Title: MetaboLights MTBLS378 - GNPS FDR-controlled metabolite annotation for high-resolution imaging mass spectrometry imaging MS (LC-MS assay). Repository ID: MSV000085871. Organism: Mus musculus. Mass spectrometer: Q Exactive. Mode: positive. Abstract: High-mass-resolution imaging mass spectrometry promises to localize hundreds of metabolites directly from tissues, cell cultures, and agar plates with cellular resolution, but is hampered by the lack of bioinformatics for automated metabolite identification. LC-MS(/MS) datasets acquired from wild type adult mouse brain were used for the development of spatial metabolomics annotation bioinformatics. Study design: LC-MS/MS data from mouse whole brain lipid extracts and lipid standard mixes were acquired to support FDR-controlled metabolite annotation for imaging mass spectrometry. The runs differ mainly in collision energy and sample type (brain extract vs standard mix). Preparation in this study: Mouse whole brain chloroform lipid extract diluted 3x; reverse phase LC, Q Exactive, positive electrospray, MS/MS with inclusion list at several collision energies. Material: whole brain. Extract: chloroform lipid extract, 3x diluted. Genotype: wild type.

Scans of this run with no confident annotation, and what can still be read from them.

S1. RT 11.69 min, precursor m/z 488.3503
mz 144.139 intensity 28
mz 264.269 intensity 999 [C18H34N+]
mz 390.372 intensity 260 [C26H48NO+]
mz 488.350 intensity 258 [precursor]
Likely the lipid CerP 26:1;O2 (C26H52NO6P, [M+H-H2O]+). Confidence 0.87.

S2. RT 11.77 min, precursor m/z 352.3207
mz 81.071 intensity 62 [C6H9+]
mz 95.086 intensity 57 [C7H11+]
mz 98.882 intensity 41
mz 109.102 intensity 70 [C8H13+]
mz 123.117 intensity 50 [C9H15+]
mz 142.159 intensity 74
mz 197.184 intensity 42
mz 288.754 intensity 55
mz 317.286 intensity 57
mz 335.295 intensity 999 [C22H39O2+]
mz 352.320 intensity 438 [precursor]
A weak lead: FA 22:3, C22H38O2, [M+NH4]+. Confidence 0.64.

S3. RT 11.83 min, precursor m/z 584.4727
mz 89.060 intensity 437 [C4H9O2+]
mz 133.086 intensity 711 [C6H13O3+]
mz 155.010 intensity 361
mz 156.012 intensity 49
mz 177.112 intensity 405 [C8H17O4+]
mz 184.075 intensity 245
mz 219.175 intensity 143 [C15H23O+]
mz 220.179 intensity 84
mz 221.140 intensity 75
mz 238.884 intensity 35
mz 239.150 intensity 37
mz 283.175 intensity 46 [C12H27O7+]
mz 327.205 intensity 51
mz 341.304 intensity 65
mz 342.310 intensity 460
mz 371.227 intensity 999 [C16H35O9+]
mz 470.406 intensity 42
mz 505.512 intensity 40
Likely formula C30H62O9 ([M+NH4]+, ion C30H66NO9+). A better scan would help confirm this. Confidence 0.71.
Ranked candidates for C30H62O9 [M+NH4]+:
  0.29 CCCCCCCCCCCCCCOCCOCCOCCOCCOCCOCCOCCOCCO
  0.05 CCCCCCCCOCCOCCOCCOCCOCCOCCOCCOCCOCCCCCC
  0.03 CCCCCCCOCCOCCOCCOCCOCCOCCOCCOCCOCCCCCCC
  0.63 other

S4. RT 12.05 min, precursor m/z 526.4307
mz 88.040 intensity 152
mz 89.060 intensity 401
mz 106.050 intensity 147
mz 109.071 intensity 26
mz 133.086 intensity 627
mz 155.010 intensity 43
mz 177.112 intensity 227
mz 184.074 intensity 54
mz 232.916 intensity 36
mz 283.175 intensity 54 [C12H27O7+]
mz 327.201 intensity 999 [C14H31O8+]
mz 337.025 intensity 31
mz 341.305 intensity 486
mz 371.299 intensity 34
mz 385.273 intensity 45
mz 421.277 intensity 120
mz 469.120 intensity 135
mz 470.122 intensity 644
mz 509.407 intensity 59 [C27H57O8+]
Likely formula C27H56O8 ([M+NH4]+, ion C27H60NO8+). A better scan would help confirm this. Confidence 0.84.

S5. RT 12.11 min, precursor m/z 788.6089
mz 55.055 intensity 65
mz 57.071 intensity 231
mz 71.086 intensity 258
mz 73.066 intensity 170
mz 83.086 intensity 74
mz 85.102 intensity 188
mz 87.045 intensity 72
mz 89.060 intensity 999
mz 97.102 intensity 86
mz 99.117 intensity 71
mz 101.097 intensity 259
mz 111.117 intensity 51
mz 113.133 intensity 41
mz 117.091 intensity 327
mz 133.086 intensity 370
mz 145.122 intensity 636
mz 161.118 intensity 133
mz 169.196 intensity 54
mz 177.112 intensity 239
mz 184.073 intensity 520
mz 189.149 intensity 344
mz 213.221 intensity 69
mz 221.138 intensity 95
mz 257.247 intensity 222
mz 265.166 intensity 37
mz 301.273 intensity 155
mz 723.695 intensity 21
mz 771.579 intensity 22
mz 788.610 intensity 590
By mass alone: 169.196 C12H25+, 161.118 C8H17O3+, 145.122 C8H17O2+, 133.086 C6H13O3+, 117.091 C6H13O2+, 111.117 C8H15+, 101.097 C6H13O+, 99.117 C7H15+, 97.102 C7H13+, 89.060 C4H9O2+, 87.045 C4H7O2+, 85.102 C6H13+, 83.086 C6H11+.

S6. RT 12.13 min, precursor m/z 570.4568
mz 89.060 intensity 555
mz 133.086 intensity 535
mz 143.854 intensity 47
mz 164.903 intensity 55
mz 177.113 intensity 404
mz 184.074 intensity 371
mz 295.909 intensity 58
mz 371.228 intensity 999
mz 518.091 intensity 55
By mass alone: 133.086 C6H13O3+, 89.060 C4H9O2+.

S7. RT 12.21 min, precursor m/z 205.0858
mz 57.071 intensity 71 [C4H9+]
mz 87.045 intensity 901 [C4H7O2+]
mz 104.908 intensity 61
mz 149.023 intensity 999 [C8H5O3+]
mz 183.026 intensity 59
[M+H-H2O]+ of C12H14O4; probably Monobutyl phthalate, CCCCOC(=O)c1ccccc1C(=O)O or a near isomer. Confidence 0.80.
Ranked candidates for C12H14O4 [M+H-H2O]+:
  0.37 Monobutyl phthalate, CCCCOC(=O)c1ccccc1C(=O)O
  0.63 other

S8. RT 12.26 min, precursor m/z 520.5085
mz 184.074 intensity 125
mz 264.269 intensity 580 [C18H34N+]
mz 280.266 intensity 79
mz 502.499 intensity 457 [C34H64NO+]
mz 520.510 intensity 999 [precursor]
Ion formula C34H66NO2+; adduct and structure open. Confidence 1.00.

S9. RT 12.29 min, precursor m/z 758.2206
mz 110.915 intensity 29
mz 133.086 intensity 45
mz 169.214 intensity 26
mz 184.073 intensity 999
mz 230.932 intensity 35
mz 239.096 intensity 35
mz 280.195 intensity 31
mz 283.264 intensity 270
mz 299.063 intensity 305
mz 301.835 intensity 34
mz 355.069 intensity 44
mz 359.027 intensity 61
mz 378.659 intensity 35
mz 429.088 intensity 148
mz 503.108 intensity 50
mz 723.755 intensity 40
Likely siloxane background ion. Confidence 0.95.

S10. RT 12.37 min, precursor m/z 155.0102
mz 57.034 intensity 125 [C3H5O+]
mz 67.055 intensity 39
mz 81.071 intensity 42
mz 90.949 intensity 31
mz 91.055 intensity 26
mz 95.086 intensity 49
mz 98.985 intensity 999 [H4O4P+]
mz 109.102 intensity 54
mz 128.951 intensity 53
mz 143.141 intensity 25
mz 155.011 intensity 356 [precursor]
Best ion formula, uncertain: C3H8O5P+. This spectrum alone may not be enough to confirm it. Confidence 0.83.
Ranked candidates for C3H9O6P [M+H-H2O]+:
  0.28 Glycerol 3-phosphate, O=P(O)(O)OCC(O)CO
  0.72 other

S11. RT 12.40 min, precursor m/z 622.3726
mz 53.037 intensity 50
mz 71.020 intensity 782
mz 139.900 intensity 59
mz 184.073 intensity 931
mz 184.974 intensity 63
mz 251.291 intensity 63
mz 341.305 intensity 116 [C21H41O3+]
mz 343.719 intensity 74
mz 374.798 intensity 60
mz 403.049 intensity 64
mz 463.341 intensity 999 [C28H47O5+]
mz 481.352 intensity 858 [C28H49O6+]
mz 494.293 intensity 66
Best ion formula, uncertain: C30H57NO10P+. A better scan would help confirm this. Confidence 0.85.

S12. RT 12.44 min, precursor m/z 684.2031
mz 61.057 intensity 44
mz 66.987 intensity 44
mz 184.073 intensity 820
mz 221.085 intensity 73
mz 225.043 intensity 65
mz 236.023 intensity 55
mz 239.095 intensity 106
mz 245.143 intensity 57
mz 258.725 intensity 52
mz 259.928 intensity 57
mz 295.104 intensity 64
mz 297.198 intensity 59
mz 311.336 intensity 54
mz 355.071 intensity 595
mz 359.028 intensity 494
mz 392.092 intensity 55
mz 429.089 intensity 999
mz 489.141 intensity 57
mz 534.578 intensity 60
Likely siloxane background ion. Confidence 0.95.

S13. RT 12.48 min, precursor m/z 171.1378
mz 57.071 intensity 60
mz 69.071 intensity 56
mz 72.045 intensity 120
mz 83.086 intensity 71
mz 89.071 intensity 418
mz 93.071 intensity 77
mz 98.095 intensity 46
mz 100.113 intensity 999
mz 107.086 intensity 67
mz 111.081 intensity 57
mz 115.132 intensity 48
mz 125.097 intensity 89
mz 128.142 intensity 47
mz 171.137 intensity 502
Likely formula C10H18O2 ([M+H]+, ion C10H19O2+).

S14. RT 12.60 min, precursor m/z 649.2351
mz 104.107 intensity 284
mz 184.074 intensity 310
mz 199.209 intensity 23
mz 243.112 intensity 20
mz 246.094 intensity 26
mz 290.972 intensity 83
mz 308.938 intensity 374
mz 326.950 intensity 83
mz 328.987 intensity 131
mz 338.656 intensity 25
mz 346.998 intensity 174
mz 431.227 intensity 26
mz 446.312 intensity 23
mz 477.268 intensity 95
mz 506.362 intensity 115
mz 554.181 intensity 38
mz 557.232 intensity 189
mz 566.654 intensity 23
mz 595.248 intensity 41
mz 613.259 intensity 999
Mass differences fit HCl to 613.259. By mass alone: 104.107 C5H14NO+.

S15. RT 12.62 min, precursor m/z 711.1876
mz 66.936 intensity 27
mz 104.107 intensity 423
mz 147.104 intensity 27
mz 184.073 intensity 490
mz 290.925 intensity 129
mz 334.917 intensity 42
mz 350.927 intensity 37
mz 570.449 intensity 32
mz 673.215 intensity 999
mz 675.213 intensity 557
Mass differences fit HCl to 675.213. By mass alone: 104.107 C5H14NO+.

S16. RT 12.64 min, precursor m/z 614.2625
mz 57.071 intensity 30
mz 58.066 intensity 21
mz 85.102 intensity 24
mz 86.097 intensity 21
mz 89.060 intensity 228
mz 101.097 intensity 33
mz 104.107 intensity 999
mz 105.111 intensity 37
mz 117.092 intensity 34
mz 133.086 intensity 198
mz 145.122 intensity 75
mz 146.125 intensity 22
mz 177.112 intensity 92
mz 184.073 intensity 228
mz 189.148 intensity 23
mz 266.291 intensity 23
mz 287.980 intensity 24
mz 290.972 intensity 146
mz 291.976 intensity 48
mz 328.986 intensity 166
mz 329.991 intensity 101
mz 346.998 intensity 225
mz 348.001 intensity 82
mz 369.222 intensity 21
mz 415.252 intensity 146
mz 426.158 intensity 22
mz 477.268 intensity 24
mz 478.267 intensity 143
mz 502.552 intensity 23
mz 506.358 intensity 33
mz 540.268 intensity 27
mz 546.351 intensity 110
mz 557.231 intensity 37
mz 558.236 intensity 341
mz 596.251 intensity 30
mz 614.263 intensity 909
By mass alone: 145.122 C8H17O2+, 133.086 C6H13O3+, 104.107 C5H14NO+, 89.060 C4H9O2+.
